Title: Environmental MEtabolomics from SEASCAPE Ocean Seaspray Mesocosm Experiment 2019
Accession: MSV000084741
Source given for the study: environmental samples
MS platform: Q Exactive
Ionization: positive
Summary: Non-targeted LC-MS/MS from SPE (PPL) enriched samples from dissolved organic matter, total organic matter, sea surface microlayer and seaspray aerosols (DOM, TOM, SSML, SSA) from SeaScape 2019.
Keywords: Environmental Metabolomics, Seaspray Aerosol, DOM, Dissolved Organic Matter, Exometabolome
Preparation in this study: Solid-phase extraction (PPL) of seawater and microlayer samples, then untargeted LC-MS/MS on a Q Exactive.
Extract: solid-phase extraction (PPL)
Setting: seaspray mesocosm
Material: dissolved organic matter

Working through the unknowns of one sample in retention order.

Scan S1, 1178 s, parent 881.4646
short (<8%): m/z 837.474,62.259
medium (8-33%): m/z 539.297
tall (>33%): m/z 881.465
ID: Ion formula probably C47H70NaO14+. Likely class: Macrolides and analogues. Estimated probability 0.81.
Peak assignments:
  539.297 = C30H44NaO7+
  837.474 = C46H70NaO12+ (CO2 lost)
  881.465 = precursor
Chance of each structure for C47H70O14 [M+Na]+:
  pectenotoxin 2, CC1=CC(C)CC2(C)CCC(O2)C23CCC(C)(CC(O2)C2OC(C)(CC2=O)C(O)C2CCC4(CCCC(O4)C(C)C(=O)OC4CC(C5(O)OCCC(C)C5O)OC4C=C1)O2)O3: 0.30
  CC1=CC(C)CC2(C)CCC(O2)C23CCC(C)(CC(O2)C2OC(C)(CC2=O)C2OC4(CCCC(O4)C(C)C(=O)OC4C(C=C1)OC(C1(O)CC(C)CCO1)C4O)CCC2O)O3: 0.09
  other: 0.61

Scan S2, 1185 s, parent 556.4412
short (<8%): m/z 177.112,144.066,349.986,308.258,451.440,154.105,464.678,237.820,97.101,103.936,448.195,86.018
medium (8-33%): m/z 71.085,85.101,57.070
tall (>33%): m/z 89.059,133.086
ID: [M+NH4]+ of C28H58O9; a weak lead is Octaethylene glycol monododecyl ether, CCCCCCCCCCCCOCCOCCOCCOCCOCCOCCOCCOCCO or something close to it. Likely class: Organooxygen compounds. Estimated probability 0.52.
Peak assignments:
  57.070 = C4H9+
  71.085 = C5H11+
  85.101 = C6H13+
  89.059 = C4H9O2+
  97.101 = C7H13+
  133.086 = C6H13O3+
  177.112 = C8H17O4+
Chance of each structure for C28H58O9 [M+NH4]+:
  Octaethylene glycol monododecyl ether, CCCCCCCCCCCCOCCOCCOCCOCCOCCOCCOCCOCCO: 0.52
  other: 0.48

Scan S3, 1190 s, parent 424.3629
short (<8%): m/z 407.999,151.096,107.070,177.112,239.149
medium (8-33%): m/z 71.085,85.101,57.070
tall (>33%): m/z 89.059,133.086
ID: [M+NH4]+ of C22H46O6; probably Laureth-5, CCCCCCCCCCCCOCCOCCOCCOCCOCCO or a near isomer. Likely class: Organooxygen compounds. Estimated probability 0.74.
Peak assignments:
  57.070 = C4H9+
  71.085 = C5H11+
  85.101 = C6H13+
  107.070 = C4H11O3+
  151.096 = C6H15O4+
  239.149 = C10H23O6+
Chance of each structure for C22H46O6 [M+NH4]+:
  Laureth-5, CCCCCCCCCCCCOCCOCCOCCOCCOCCO: 0.23
  CCCCCCCCCCC(C)OCCOCCOCCOCCOCCO: 0.17
  CCCCCCCCCC(CC)OCCOCCOCCOCCOCCO: 0.09
  CCCCCCCC(CCCC)OCCOCCOCCOCCOCCO: 0.04
  other: 0.47
